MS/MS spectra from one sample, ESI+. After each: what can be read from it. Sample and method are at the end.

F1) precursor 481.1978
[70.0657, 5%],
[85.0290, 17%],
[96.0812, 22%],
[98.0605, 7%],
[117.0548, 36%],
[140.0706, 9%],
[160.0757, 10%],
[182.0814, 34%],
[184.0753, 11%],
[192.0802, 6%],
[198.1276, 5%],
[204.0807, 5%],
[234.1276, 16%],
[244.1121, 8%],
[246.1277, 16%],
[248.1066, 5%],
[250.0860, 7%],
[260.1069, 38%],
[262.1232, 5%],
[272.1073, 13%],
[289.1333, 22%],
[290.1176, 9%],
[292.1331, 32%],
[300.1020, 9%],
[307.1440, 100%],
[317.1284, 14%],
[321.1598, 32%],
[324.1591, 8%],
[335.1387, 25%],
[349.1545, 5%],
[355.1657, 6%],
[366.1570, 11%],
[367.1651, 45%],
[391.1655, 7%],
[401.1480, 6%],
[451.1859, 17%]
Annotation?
Low-mass fragments fit 160.0757 C10H10NO+, 140.0706 C7H10NO2+, 117.0548 C5H9O3+, 98.0605 C5H8NO+, 96.0812 C6H10N+, 85.0290 C4H5O2+. Observed at 701 s.

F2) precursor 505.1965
[83.0497, 100%] (C5H7O+),
[85.0289, 8%] (C4H5O2+),
[95.0496, 5%] (C6H7O+),
[98.0604, 9%] (C5H8NO+),
[113.0599, 3%],
[131.0341, 3%],
[140.0707, 8%] (C7H10NO2+),
[141.0546, 21%] (C7H9O3+),
[148.0755, 6%] (C9H10NO+),
[160.0757, 41%] (C10H10NO+),
[182.0813, 33%] (C9H12NO3+),
[184.0755, 16%] (C12H10NO+),
[190.0863, 7%] (C11H12NO2+),
[210.0923, 3%],
[212.1074, 5%] (C14H14NO+),
[214.1231, 3%],
[226.1225, 19%] (C15H16NO+),
[228.1388, 3%],
[238.1223, 4%] (C16H16NO+),
[265.1331, 4%],
[266.1174, 11%] (C17H16NO2+),
[279.1483, 3%],
[307.1440, 14%],
[325.1548, 5%],
[349.1545, 45%] (C21H21N2O3+),
[350.1377, 4%],
[353.1498, 6%] (C20H21N2O4+),
[366.1577, 13%] (C21H22N2O4+•),
[367.1651, 90%] (C21H23N2O4+),
[379.1649, 3%],
[489.1964, 5%]
Identity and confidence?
Tentative composition C23H34N2NaO7S+. This ion alone may not settle the call. Observed at 699 s.

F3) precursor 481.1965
[70.0659, 9%] (C4H8N+),
[83.0498, 10%] (C5H7O+),
[98.0605, 25%] (C5H8NO+),
[101.0601, 10%] (C5H9O2+),
[111.0444, 21%] (C6H7O2+),
[125.0234, 14%] (C6H5O3+),
[129.0549, 8%] (C6H9O3+),
[130.0652, 8%] (C9H8N+),
[136.0760, 5%] (C8H10NO+),
[140.0706, 23%] (C7H10NO2+),
[143.0338, 8%] (C6H7O4+),
[146.0599, 9%] (C9H8NO+),
[160.0757, 61%] (C10H10NO+),
[164.0707, 9%] (C9H10NO2+),
[182.0812, 88%] (C9H12NO3+),
[184.0756, 23%] (C12H10NO+),
[190.0862, 6%] (C11H12NO2+),
[192.0659, 7%] (C10H10NO3+),
[196.1121, 20%] (C14H14N+),
[212.1075, 6%] (C14H14NO+),
[224.1067, 8%] (C15H14NO+),
[226.1225, 27%] (C15H16NO+),
[266.1172, 12%] (C17H16NO2+),
[305.1280, 5%],
[307.1432, 8%],
[335.1387, 6%],
[337.1546, 9%] (C20H21N2O3+),
[347.1383, 10%],
[349.1548, 15%] (C21H21N2O3+),
[352.1414, 8%],
[353.1494, 37%] (C20H21N2O4+),
[365.1486, 10%],
[366.1571, 79%] (C21H22N2O4+•),
[367.1651, 100%] (C21H23N2O4+),
[463.1868, 35%] (C26H27N2O6+ (H2O lost)),
[481.1967, 50%] (C26H29N2O7+ precursor)
Annotation?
Tentative composition C26H29N2O7+. Observed at 699 s.

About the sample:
Organism listed for the study: Streptomyces
Acquired on: Q Exactive
Extract: methanol
Genotype: wild type
Title: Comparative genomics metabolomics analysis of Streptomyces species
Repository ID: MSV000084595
